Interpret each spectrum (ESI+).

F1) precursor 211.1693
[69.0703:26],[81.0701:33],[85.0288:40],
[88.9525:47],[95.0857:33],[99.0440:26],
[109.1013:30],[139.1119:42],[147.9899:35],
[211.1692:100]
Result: Ion C13H23O2+, likely [M+H]+ of C13H22O2; structure open. Confidence 0.77. Retention 5.0 min.

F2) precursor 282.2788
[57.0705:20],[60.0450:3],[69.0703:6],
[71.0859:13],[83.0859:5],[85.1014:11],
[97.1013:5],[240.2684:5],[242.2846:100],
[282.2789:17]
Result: Ion formula probably C18H36NO+. Confidence 0.61. Retention 5.1 min.
Ranked candidates for C18H37NO2 [M+H-H2O]+: N-[(2S,3R)-3-hydroxyhexadecan-2-yl]acetamide, CCCCCCCCCCCCCC(O)C(C)NC(C)=O: 0.08 | N-(16-hydroxyhexadecyl)acetamide, CC(=O)NCCCCCCCCCCCCCCCCO: 0.05 | N-(1-hydroxyhexadecan-2-yl)acetamide, CCCCCCCCCCCCCCC(CO)NC(C)=O: 0.03 | something else: 0.84

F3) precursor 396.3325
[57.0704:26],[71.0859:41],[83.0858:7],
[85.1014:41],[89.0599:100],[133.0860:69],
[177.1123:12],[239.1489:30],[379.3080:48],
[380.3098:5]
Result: Peaks explained: 133.0860 C6H13O3+, 89.0599 C4H9O2+, 85.1014 C6H13+. [M+NH4]+ of C20H42O6; a weak lead is 2-[2-[2-[2-(2-decoxyethoxy)ethoxy]ethoxy]ethoxy]ethanol, CCCCCCCCCCOCCOCCOCCOCCOCCO or something close to it. Likely class: Organooxygen compounds. Confidence 0.53. Retention 5.1 min.
Ranked candidates for C20H42O6 [M+NH4]+: 2-[2-[2-[2-(2-decoxyethoxy)ethoxy]ethoxy]ethoxy]ethanol, CCCCCCCCCCOCCOCCOCCOCCOCCO: 0.53 | CCCCC(C)CCCCOCCOCCOCCOCCOCCO: 0.06 | CCCCCCC(C)CCOCCOCCOCCOCCOCCO: 0.05 | CC(C)CCCCCCCOCCOCCOCCOCCOCCO: 0.04 | CCCCCC(C)CCCOCCOCCOCCOCCOCCO: 0.04 | something else: 0.28

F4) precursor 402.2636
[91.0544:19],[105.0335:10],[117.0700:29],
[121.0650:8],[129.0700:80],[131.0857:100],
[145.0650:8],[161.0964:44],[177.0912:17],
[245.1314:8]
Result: The ion is C24H36NO4+. This scan alone may not settle the call. Confidence 0.93. Retention 5.1 min.

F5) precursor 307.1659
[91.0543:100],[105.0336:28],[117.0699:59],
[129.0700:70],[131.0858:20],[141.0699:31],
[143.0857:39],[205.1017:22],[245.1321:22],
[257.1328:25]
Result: Ion formula probably C19H24NaO2+. This ion alone may not settle the call. Confidence 0.53. Retention 5.1 min.

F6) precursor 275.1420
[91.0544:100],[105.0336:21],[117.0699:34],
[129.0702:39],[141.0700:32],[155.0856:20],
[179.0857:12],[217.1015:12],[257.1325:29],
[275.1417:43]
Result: Losses from the precursor: H2O to 257.1325. Ion C20H19O+, likely [M+H]+ of C20H18O; structure open. Confidence 0.73. Retention 5.1 min.

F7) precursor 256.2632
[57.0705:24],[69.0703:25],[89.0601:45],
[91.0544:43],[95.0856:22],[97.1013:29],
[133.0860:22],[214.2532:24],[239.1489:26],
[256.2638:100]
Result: Losses from the precursor: C2H2O to 214.2532. Ion formula probably C16H34NO+. This scan alone may not settle the call. Confidence 0.78. Retention 5.1 min.

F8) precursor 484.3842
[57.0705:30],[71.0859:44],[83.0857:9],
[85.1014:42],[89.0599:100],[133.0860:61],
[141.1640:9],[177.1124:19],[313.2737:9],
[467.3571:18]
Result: Losses from the precursor: NH3 to 467.3571. [M+NH4]+ of C24H50O8; a weak lead is CCCCCCCCCCOCCOCCOCCOCCOCCOCCOCCO or something close to it. Likely class: Organooxygen compounds. Confidence 0.67. Retention 5.1 min.
Ranked candidates for C24H50O8 [M+NH4]+: CCCCCCCCCCOCCOCCOCCOCCOCCOCCOCCO: 0.67 | something else: 0.33

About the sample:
Species: Homo sapiens
Instrument: Q Exactive
Run type: standard
Method: C18 positive ESI, Q Exactive
Material: standard mix of compounds
Project: Amerindians UrbanizationGradient
MassIVE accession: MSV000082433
